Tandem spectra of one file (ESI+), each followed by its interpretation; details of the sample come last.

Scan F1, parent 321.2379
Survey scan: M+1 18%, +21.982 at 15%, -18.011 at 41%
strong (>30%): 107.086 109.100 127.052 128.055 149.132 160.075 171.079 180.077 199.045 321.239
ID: Low-mass fragments fit 109.100 C8H13+. No confident formula. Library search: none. Retention time: 8.3 min. Collision energy 23.

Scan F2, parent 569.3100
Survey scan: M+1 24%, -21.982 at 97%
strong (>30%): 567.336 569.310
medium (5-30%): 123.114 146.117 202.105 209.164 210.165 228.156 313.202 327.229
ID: Ion formula C24H50NaO13+; adduct and structure open. Another ion of the same compound would help confirm this. Retention time: 6.8 min. Collision energy 43.

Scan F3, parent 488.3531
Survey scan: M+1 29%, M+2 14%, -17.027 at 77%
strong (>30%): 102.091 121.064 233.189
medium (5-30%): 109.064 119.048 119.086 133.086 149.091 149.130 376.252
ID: Low-mass fragments fit 149.091 C5H13N2O3+, 133.086 C6H13O3+, 121.064 C8H9O+, 102.091 C5H12NO+. Possible markers: 133.086 (polyethylene glycol unit). No confident formula. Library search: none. Retention time: 8.3 min. Collision energy 36.6.

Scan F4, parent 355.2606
strong (>30%): 109.064 [C7H9O+] 109.101 [C8H13+] 355.260 [C24H35O2+ (precursor)]
medium (5-30%): 107.084 119.084 [C9H11+] 135.117 [C10H15+] 145.100 [C11H13+] 199.146 [C15H19+ loss of C9H16O2] 213.162 [C16H21+ loss of C8H14O2] 315.229 [C21H31O2+ loss of C3H4]
ID: Best ion formula, uncertain: C24H35O2+. Confidence 0.88. Retention time: 7.5 min. Collision energy 26.

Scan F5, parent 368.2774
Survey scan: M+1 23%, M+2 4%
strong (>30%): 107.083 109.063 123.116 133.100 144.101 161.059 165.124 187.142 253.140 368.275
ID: Low-mass fragments fit 133.100 C10H13+, 123.116 C9H15+. No confident formula. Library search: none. Retention time: 6.7 min. Collision energy 27.

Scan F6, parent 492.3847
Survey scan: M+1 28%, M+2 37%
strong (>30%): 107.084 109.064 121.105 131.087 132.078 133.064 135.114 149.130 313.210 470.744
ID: Low-mass fragments fit 107.084 C8H11+. No confident formula. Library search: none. Retention time: 7.5 min. Collision energy 37.

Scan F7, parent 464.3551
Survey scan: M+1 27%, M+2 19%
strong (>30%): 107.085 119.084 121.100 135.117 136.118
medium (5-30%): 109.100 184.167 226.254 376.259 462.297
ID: Formula candidates: C24H50NO7+ 0.53. If right, neutral C24H46O7, [M+NH4]+. If C24H50NO7+: fragment formulas: 135.117 C10H15+, 121.100 C9H13+, 119.084 C9H11+, 109.100 C8H13+, 107.085 C8H11+. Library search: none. Retention time: 7.3 min. Collision energy 35.

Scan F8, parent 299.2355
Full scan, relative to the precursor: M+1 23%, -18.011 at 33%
strong (>30%): 105.069 [C8H9+ loss of C13H22O] 107.084 [C8H11+ loss of C13H20O] 133.101 [C10H13+ loss of C11H18O] 145.100 [C11H13+ loss of C10H18O] 147.116 [C11H15+ loss of C10H16O] 159.115 [C12H15+ loss of C9H16O] 161.130 171.115 [C13H15+ loss of C8H16O] 281.224 [C21H29+ loss of H2O] 299.236 [C21H31O+ (precursor)]
ID: [M+H-H2O]+ of C21H32O2; best candidate, uncertain: pregnenolone, CC(=O)C1CCC2C3CC=C4CC(O)CCC4(C)C3CCC12C. Class: Steroids and steroid derivatives. Confidence 0.65. Retention time: 6.7 min. Collision energy 21.
Possible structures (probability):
pregnenolone, CC(=O)C1CCC2C3CC=C4CC(O)CCC4(C)C3CCC12C as [M+H-H2O]+: 65%
CC(=O)C1CCC2C3C=CC4=CCCCC4(C)C3CCC12C as [M+H]+: 16%
none of these: 19%

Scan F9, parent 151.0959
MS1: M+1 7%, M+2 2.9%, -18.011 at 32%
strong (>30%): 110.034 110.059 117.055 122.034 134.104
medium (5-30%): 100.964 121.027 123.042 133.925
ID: Best ion formula, uncertain: C6H15O4+. Retention time: 6.8 min. Collision energy 10.

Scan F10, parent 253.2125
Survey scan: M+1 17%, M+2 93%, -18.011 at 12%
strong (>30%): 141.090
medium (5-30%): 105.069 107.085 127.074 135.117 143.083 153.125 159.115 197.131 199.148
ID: No confident formula. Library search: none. Retention time: 6.8 min. Collision energy 18.

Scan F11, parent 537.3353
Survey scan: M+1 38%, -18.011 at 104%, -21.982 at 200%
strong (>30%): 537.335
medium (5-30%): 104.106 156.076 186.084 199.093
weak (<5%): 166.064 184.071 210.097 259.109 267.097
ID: Low-mass fragments fit 104.106 C5H14NO+. Possible markers: 104.106 (choline). No confident formula. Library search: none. Retention time: 8.6 min. Collision energy 41.

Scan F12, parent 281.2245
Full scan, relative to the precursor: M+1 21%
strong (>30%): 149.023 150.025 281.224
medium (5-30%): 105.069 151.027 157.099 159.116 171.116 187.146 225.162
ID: Low-mass fragments fit 171.116 C13H15+, 159.116 C12H15+, 105.069 C8H9+. No confident formula. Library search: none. Retention time: 7.1 min. Collision energy 20.

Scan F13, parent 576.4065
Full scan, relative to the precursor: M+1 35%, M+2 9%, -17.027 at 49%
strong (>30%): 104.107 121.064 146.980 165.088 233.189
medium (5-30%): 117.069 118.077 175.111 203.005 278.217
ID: Low-mass fragments fit 121.064 C8H9O+, 117.069 C9H9+, 104.107 C5H14NO+. Possible markers: 104.107 (choline). No confident formula. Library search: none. Retention time: 8.4 min. Collision energy 44.

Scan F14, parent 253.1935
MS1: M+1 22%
strong (>30%): 253.192 [C19H25+ (precursor)]
medium (5-30%): 105.069 [C8H9+ loss of C11H16] 109.101 [C8H13+ loss of C11H12] 121.101 [C9H13+ loss of C10H12] 145.101 [C11H13+ loss of C8H12] 157.100 [C12H13+ loss of C7H12] 159.116 [C12H15+ loss of C7H10] 171.113 197.128 213.035
ID: Best ion formula, uncertain: C19H25+. Confidence 0.59. Retention time: 8.2 min. Collision energy 18.

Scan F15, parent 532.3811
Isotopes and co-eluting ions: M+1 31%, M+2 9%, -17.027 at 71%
strong (>30%): 104.106 107.083 121.064 [C8H9O+] 133.085 147.080 [C10H11O+] 165.087 233.188 [C16H25O+]
medium (5-30%): 123.114 149.096 173.075
ID: Best ion formula, uncertain: C28H54NO8+. Confidence 0.61. Retention time: 8.3 min. Collision energy 40.

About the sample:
Source: Homo sapiens
Acquired on: Agilent 6550 QTOF
Material: follicular fluid
Method: RPLC positive mode
Run details: sample source: Follicular fluid; fertility status: Control
Data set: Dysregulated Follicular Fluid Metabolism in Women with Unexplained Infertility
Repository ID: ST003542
